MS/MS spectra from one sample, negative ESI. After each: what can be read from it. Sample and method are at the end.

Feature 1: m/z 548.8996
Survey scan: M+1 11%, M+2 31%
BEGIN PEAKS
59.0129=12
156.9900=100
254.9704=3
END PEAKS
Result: Likely salt cluster ion: C6H8O14F6P2Na3-. (p = 0.84). RT 287 s.

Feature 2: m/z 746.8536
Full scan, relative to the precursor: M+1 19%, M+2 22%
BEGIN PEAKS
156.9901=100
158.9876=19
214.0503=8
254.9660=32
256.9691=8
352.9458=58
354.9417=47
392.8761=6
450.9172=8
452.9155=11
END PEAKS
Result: Likely salt cluster ion: C11H16O22PNa6K2-. (p = 0.61). RT 293 s.

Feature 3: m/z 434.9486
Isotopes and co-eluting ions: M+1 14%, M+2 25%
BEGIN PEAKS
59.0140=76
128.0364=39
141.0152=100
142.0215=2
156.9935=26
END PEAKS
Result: Likely salt cluster ion: C8H15O12PNaK2-. (p = 0.86). RT 287 s.

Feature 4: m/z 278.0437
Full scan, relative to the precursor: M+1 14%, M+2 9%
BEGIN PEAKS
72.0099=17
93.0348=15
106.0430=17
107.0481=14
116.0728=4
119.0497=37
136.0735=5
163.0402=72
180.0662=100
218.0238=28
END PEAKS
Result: Losses from the precursor: H3PO4 to 180.0662. Small ions: 72.0099 C2H2NO2-. No confident formula. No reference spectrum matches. RT 292 s.

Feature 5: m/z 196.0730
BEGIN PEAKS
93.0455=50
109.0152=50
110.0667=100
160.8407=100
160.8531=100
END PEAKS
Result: Composition C8H10N3O3-; not identified further. This scan alone may not settle the call. Some main peaks are unassigned, so the spectrum may be mixed. The spectrum may be mixed. RT 285 s.

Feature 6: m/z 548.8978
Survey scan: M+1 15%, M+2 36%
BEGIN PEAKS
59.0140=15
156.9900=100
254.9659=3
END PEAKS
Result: Likely salt cluster ion: C6H8O14F6P2Na3-. (p = 0.84). RT 288 s.

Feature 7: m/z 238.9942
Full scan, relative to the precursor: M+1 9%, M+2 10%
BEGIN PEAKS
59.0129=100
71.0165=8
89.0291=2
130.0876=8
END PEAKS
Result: Likely salt cluster ion: C4H9O8PNa-. (p = 0.97). RT 287 s.

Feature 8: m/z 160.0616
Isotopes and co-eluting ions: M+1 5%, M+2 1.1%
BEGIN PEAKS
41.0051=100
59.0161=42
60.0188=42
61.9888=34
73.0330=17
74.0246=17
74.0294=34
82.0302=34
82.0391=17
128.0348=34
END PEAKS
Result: Losses from the precursor: CH4O to 128.0348. Composition C6H10NO4-; not identified further. Some main peaks are unassigned, so the spectrum may be mixed. RT 286 s.

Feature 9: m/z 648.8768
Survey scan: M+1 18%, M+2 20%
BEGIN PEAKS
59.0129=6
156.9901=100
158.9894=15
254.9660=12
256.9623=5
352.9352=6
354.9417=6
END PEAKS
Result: Likely salt cluster ion: C11H13O18Na6K2-. (p = 0.74). RT 293 s.

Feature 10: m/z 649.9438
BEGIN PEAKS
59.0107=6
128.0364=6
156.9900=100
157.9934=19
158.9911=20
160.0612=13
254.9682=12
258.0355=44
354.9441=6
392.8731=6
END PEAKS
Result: Likely salt cluster ion: C14H15NO12F6Na3K2-. (p = 0.68). RT 288 s.

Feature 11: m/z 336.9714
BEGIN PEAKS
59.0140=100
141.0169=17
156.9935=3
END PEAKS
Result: Likely salt cluster ion: C8H12O8NaK2-. (p = 0.82). RT 290 s.

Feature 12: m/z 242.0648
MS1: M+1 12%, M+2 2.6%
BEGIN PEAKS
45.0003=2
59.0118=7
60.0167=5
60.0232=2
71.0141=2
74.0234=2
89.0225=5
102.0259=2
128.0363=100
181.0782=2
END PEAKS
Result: C8H13NNaO6-; most likely C7H13NO4 as [M-H+HCOONa]-. No structure assigned. This ion alone may not settle the call. (p = 0.81). RT 286 s.

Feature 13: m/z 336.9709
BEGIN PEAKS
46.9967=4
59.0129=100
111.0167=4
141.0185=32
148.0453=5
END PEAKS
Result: Likely salt cluster ion: C8H12O8NaK2-. (p = 0.82) The spectrum may be mixed. RT 286 s.

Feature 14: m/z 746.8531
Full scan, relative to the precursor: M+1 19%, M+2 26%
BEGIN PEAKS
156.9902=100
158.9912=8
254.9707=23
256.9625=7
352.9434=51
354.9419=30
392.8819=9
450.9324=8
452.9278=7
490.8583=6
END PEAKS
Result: Likely salt cluster ion: C11H16O22PNa6K2-. (p = 0.61). RT 288 s.

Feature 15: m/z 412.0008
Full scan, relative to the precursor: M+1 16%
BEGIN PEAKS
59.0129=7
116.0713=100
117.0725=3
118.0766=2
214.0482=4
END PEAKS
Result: Small ions: 116.0713 C5H10NO2-, 59.0129 C2H3O2-. No confident formula. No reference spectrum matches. RT 292 s.

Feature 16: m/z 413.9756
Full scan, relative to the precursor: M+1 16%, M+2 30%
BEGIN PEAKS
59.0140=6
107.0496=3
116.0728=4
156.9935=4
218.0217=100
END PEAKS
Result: Small ions: 59.0140 C2H3O2-. Ranked ion formulas (unconfirmed): C9H10N3O12P2- (score 0.17, explains 100%). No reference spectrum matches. RT 291 s.

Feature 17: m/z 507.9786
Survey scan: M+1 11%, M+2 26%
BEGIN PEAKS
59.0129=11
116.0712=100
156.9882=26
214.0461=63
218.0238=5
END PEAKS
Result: Small ions: 116.0712 C5H10NO2-, 59.0129 C2H3O2-. No confident formula. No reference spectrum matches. RT 290 s.

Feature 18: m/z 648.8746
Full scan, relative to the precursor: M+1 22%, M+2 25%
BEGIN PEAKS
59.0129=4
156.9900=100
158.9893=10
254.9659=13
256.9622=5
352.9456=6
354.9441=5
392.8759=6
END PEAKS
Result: Likely salt cluster ion: C11H13O18Na6K2-. (p = 0.74). RT 288 s.

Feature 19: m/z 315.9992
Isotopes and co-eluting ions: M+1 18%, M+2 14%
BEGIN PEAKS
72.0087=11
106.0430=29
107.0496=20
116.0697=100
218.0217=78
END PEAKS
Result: Losses from the precursor: H3PO4 to 218.0217. Small ions: 72.0087 C2H2NO2-. No confident formula. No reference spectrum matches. RT 291 s.

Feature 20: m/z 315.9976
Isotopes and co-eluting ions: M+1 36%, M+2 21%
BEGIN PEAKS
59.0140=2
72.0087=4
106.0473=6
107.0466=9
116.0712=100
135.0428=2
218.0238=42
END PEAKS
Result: No confident formula. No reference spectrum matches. RT 290 s.

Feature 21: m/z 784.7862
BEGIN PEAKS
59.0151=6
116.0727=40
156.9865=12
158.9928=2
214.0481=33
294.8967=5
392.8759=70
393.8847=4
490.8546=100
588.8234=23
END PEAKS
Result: Small ions: 116.0727 C5H10NO2-, 59.0151 C2H3O2-. No confident formula. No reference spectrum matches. RT 290 s.

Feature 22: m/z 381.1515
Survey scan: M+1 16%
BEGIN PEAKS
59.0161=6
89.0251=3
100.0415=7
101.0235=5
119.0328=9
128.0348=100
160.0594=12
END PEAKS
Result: Small ions: 100.0415 C4H6NO2-. No confident formula. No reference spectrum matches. RT 283 s.

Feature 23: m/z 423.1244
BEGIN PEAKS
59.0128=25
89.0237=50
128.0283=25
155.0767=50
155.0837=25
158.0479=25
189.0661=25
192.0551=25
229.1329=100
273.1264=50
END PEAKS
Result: Small ions: 89.0237 C3H5O3-, 59.0128 C2H3O2-. Commonly read as 89.0237 (lactate), though other structures fit. Ranked ion formulas (unconfirmed): C19H23N2O7S- (score 0.32, explains 95%). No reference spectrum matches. RT 281 s.

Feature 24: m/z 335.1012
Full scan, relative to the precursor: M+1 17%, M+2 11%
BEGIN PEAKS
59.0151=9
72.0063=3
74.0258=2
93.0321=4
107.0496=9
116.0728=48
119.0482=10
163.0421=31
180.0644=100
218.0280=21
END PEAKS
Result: Small ions: 116.0728 C5H10NO2-, 59.0151 C2H3O2-. Ranked ion formulas (unconfirmed): C14H15N4O6- (score 0.11, explains 93%). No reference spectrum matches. RT 293 s.

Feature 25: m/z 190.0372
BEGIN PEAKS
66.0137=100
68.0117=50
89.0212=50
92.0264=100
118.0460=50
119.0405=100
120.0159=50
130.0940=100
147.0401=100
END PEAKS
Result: Best ion formula, uncertain: C7H4N5O2-. Some main peaks are unassigned, so the spectrum may be mixed. RT 284 s.

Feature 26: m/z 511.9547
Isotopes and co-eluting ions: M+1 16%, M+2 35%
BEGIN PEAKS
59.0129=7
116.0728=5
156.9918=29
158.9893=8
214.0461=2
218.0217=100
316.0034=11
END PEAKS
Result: Small ions: 116.0728 C5H10NO2-, 59.0129 C2H3O2-. No confident formula. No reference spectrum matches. RT 291 s.

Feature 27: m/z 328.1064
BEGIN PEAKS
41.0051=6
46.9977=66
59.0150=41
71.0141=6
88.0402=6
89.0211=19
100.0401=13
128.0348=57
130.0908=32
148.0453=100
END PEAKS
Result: Small ions: 100.0401 C4H6NO2-, 88.0402 C3H6NO2-, 71.0141 C3H3O2-, 59.0150 C2H3O2-. No confident formula. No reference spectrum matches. RT 286 s.

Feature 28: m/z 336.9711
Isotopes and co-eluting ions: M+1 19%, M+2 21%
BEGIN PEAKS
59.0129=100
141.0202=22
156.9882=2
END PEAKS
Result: Likely salt cluster ion: C8H12O8NaK2-. (p = 0.82). RT 290 s.

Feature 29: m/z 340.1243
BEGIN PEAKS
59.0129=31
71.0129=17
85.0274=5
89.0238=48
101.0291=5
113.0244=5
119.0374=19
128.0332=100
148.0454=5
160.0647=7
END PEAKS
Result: Peaks explained: 89.0238 C3H5O3-, 59.0129 C2H3O2-. C12H22NO10-; most likely C12H23NO10 as [M-H]-. No structure assigned. (p = 0.70). RT 282 s.
Structure candidates for C12H23NO10 [M-H]-, most likely first: 0.06 Trehalosamine, NC1C(OC2OC(CO)C(O)C(O)C2O)OC(CO)C(O)C1O; 0.05 NC(C=O)C(OC1OC(CO)C(O)C(O)C1O)C(O)C(O)CO; 0.89 other

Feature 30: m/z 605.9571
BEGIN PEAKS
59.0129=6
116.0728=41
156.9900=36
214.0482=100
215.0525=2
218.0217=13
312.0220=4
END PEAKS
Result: Small ions: 116.0728 C5H10NO2-, 59.0129 C2H3O2-. No confident formula. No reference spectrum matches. RT 291 s.

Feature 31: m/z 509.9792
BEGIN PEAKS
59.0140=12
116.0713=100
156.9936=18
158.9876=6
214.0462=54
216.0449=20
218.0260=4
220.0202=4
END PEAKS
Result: Small ions: 116.0713 C5H10NO2-, 59.0140 C2H3O2-. No confident formula. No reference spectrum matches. RT 293 s.

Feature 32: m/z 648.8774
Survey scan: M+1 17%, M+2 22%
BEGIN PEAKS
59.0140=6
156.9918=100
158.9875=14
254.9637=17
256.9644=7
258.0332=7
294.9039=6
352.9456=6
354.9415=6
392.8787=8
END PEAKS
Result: Likely salt cluster ion: C11H13O18Na6K2-. (p = 0.74). RT 287 s.

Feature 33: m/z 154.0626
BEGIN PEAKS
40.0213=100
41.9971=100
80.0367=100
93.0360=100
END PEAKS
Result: C6H8N3O2-; most likely C6H9N3O2 as [M-H]-. No structure assigned. (p = 0.78). RT 284 s.
Structure candidates for C6H9N3O2 [M-H]-, most likely first: 0.36 histidine, NC(Cc1c[nH]cn1)C(=O)O; 0.64 other

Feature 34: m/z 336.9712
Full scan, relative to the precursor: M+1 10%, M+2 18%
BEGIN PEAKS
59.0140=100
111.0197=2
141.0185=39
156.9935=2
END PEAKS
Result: Likely salt cluster ion: C8H12O8NaK2-. (p = 0.82). RT 286 s.

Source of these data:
Organism: Homo sapiens
Instrument: ABI Sciex 6600 TripleTOF
Run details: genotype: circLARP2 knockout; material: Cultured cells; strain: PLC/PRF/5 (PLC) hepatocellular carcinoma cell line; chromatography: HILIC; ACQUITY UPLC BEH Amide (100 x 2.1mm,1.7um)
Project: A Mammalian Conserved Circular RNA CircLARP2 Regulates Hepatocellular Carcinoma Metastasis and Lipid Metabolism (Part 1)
